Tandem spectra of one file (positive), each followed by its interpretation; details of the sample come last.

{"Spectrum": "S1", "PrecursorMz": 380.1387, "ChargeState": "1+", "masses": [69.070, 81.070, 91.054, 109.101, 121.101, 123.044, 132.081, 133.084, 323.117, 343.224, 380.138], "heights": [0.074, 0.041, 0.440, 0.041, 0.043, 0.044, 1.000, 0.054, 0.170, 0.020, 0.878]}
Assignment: [M+H]+ of C24H17N3O2, probably Benzomalvin B, CN1C(=O)c2ccccc2-n2c(nc3ccccc3c2=O)C1=Cc1ccccc1. Retention 12.3 min.
Peaks: m/z 380.138 precursor; m/z 323.117 C22H15N2O+ loss of C2H3NO; m/z 132.081 C9H10N+; m/z 123.044 C7H7O2+; m/z 91.054 C7H7+ benzyl/tropylium; m/z 81.070 C6H9+
Ranked candidates for C24H17N3O2 [M+H]+: 0.71 Benzomalvin B, CN1C(=O)c2ccccc2-n2c(nc3ccccc3c2=O)C1=Cc1ccccc1; 0.29 none of these

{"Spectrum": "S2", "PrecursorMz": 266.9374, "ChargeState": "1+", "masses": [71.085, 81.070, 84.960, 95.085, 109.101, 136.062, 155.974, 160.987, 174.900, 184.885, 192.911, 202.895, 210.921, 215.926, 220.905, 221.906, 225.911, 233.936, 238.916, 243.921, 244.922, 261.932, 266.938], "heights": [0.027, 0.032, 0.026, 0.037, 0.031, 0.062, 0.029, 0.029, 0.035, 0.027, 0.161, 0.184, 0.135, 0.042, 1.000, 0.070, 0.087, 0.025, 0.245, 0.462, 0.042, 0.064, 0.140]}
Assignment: Reads as inorganic or metal-containing ion. Retention 12.2 min.

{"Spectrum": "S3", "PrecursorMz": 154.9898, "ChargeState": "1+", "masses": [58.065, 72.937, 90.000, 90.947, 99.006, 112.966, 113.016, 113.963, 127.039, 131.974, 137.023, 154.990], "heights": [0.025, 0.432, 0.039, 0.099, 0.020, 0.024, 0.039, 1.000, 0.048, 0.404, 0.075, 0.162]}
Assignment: Reads as inorganic or metal-containing ion. Retention 12.2 min.

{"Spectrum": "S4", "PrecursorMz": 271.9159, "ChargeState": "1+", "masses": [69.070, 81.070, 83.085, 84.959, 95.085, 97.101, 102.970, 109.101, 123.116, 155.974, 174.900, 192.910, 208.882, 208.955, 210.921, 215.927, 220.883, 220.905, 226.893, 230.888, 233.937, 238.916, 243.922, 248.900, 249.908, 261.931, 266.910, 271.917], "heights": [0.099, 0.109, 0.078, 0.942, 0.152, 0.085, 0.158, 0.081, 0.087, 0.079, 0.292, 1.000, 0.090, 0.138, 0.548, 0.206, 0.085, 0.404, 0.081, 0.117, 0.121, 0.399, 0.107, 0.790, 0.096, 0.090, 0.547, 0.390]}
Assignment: Reads as inorganic or metal-containing ion. Retention 12.3 min.

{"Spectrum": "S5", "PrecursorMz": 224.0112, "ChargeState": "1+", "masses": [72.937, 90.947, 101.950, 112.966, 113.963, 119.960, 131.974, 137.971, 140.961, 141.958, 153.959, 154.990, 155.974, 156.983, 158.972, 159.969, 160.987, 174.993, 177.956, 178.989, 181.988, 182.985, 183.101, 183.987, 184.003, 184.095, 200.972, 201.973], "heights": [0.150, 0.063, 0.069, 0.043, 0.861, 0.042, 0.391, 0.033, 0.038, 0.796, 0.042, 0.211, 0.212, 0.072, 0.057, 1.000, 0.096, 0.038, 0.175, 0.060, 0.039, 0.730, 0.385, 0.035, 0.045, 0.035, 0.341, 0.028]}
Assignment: Reads as inorganic or metal-containing ion. Retention 12.2 min.

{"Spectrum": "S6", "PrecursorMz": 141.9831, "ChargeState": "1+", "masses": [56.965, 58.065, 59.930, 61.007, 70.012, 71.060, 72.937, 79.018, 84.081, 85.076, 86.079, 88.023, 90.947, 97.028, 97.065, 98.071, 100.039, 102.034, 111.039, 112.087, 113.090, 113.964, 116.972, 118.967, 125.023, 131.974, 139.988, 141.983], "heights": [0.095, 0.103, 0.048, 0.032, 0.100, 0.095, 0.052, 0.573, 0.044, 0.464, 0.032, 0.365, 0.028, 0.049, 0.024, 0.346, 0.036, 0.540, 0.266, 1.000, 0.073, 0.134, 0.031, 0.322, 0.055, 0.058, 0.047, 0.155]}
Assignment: Reads as inorganic or metal-containing ion. This scan alone may not settle the call. Retention 12.2 min.

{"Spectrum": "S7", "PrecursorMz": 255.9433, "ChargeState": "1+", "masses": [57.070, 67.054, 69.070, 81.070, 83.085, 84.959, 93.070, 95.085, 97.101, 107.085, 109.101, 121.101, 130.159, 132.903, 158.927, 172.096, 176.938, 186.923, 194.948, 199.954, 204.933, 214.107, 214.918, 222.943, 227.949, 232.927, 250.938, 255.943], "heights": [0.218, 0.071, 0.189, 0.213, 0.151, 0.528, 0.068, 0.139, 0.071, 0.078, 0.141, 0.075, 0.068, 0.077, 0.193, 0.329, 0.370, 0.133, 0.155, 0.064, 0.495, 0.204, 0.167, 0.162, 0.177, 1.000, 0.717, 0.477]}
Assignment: Reads as inorganic or metal-containing ion. This scan alone may not settle the call. Retention 12.2 min.

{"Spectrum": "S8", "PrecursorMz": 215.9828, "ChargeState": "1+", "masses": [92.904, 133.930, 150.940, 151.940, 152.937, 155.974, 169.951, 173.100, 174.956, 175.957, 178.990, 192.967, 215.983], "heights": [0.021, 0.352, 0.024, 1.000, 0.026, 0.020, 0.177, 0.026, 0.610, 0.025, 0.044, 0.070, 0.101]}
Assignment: Reads as inorganic or metal-containing ion. Retention 12.2 min.

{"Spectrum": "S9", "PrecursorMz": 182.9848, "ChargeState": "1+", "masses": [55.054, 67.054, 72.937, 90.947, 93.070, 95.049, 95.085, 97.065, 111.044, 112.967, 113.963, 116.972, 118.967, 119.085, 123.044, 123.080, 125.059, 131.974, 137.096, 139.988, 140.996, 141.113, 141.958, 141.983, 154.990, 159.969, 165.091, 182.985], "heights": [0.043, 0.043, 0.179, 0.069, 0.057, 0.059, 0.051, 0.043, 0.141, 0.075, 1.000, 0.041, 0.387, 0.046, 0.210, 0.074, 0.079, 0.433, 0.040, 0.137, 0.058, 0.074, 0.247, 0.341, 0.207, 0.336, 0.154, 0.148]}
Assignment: Reads as inorganic or metal-containing ion. Retention 12.2 min.

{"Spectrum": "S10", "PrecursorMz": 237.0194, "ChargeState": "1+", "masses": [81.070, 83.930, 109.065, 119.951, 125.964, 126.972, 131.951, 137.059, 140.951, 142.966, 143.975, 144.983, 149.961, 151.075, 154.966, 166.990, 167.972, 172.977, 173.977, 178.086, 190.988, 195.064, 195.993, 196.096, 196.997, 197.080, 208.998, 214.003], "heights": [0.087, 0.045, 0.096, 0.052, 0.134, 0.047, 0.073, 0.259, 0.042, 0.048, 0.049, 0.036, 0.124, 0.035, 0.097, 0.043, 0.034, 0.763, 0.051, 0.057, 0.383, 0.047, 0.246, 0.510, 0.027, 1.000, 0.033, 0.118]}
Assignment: Reads as iron adduct ion (FeC8H11N3O2+). Retention 12.2 min.

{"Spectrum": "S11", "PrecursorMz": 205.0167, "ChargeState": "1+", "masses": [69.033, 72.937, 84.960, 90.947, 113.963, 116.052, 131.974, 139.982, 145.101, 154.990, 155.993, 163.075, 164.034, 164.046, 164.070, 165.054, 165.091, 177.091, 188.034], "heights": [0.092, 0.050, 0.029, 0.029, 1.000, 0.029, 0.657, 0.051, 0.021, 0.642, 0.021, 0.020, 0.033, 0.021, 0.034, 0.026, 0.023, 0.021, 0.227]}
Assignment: Reads as iron adduct ion (FeC7H9N4+). Retention 12.2 min.

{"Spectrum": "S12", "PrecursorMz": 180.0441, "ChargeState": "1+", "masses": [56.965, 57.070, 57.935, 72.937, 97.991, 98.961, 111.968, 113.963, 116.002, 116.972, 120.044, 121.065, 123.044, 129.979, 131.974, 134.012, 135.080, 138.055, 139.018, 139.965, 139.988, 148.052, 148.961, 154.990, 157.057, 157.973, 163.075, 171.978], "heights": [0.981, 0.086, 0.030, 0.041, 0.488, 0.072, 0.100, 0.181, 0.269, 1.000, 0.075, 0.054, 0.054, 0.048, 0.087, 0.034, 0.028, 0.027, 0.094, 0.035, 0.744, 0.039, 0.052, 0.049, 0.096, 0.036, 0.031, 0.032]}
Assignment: By mass alone: 57.070 C4H9+. Retention 12.2 min.

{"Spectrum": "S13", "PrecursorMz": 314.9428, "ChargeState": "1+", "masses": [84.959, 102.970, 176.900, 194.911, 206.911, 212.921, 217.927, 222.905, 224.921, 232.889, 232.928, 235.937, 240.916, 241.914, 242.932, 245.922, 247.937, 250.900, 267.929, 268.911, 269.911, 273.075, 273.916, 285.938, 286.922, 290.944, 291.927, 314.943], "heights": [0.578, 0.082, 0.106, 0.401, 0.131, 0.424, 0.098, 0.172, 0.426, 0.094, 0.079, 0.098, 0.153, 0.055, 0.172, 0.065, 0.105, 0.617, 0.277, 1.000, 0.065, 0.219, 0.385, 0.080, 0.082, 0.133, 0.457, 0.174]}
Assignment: Reads as inorganic or metal-containing ion. Retention 12.2 min.

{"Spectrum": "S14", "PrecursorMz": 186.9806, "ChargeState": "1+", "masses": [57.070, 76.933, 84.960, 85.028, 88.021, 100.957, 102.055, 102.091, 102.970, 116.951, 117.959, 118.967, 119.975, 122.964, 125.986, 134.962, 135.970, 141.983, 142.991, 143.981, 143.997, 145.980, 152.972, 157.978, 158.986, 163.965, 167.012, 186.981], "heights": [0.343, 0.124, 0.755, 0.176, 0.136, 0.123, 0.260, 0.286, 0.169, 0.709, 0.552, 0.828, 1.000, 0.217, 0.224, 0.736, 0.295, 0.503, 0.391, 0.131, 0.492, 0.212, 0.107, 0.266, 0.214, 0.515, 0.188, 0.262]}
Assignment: Reads as inorganic or metal-containing ion. Retention 12.2 min.

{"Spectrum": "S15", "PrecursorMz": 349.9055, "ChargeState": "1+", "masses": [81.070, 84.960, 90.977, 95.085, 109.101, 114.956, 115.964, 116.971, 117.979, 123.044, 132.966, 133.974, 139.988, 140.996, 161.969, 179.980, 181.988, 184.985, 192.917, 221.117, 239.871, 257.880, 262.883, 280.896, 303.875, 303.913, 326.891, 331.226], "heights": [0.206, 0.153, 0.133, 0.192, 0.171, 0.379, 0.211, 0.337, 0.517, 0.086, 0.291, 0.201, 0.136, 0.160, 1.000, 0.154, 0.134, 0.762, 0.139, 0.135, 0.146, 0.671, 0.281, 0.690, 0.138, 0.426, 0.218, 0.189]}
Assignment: Reads as inorganic or metal-containing ion. Retention 12.2 min.

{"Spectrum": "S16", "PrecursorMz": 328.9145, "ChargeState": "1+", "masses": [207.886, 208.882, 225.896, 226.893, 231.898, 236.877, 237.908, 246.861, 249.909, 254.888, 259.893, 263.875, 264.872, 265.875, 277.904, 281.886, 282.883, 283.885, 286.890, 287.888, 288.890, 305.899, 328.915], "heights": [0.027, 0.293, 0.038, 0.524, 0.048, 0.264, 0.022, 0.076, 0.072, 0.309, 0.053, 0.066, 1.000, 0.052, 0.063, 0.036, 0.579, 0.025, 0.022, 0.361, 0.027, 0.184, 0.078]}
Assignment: Reads as inorganic or metal-containing ion. Retention 12.3 min.

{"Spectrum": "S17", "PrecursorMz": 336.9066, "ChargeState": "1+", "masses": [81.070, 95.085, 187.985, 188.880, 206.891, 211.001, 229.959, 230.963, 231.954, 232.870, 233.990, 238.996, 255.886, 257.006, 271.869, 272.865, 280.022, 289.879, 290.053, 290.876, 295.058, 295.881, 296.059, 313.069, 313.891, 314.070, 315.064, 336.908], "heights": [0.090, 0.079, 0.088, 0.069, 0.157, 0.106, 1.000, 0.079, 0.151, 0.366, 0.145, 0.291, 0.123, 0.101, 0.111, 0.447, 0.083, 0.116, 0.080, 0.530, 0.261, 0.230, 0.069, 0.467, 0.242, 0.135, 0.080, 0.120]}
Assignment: Reads as inorganic or metal-containing ion. Retention 12.1 min.

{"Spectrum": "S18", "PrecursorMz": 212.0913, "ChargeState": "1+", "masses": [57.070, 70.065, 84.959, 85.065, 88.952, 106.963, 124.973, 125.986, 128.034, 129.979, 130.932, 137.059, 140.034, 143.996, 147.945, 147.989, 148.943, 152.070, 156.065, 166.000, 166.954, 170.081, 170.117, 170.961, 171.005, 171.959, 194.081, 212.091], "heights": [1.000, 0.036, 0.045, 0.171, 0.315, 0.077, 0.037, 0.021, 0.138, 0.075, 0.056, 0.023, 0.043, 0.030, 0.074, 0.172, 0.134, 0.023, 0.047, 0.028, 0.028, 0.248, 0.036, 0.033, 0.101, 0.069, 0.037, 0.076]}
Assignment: Ion formula probably C10H14NO4+. Retention 12.2 min.
Peaks: m/z 212.091 precursor; m/z 170.081 C8H12NO3+ loss of C2H2O; m/z 156.065 C7H10NO3+ loss of C3H4O; m/z 140.034 C6H6NO3+ loss of C4H8O; m/z 128.034 C5H6NO3+ loss of C5H8O; m/z 85.065 C5H9O+; m/z 57.070 C4H9+

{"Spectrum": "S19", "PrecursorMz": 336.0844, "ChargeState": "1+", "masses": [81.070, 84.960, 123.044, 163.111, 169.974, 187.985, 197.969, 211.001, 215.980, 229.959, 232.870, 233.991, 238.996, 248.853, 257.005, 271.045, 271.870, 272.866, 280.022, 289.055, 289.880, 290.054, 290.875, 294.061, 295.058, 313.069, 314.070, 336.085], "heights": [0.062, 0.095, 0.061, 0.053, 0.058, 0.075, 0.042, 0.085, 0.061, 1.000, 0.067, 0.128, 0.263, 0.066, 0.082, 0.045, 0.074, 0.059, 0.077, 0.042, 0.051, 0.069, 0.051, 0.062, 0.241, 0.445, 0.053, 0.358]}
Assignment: By mass alone: 123.044 C7H7O2+, 81.070 C6H9+. Retention 12.2 min.

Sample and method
Species: Alternaria
MS platform: Q Exactive
Study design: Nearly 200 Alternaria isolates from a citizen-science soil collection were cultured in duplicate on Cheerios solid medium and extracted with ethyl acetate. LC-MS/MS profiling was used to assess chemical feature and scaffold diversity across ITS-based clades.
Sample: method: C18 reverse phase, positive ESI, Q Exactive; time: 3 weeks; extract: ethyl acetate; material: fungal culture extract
Project: Chemical and Genetic Fungal Diversity
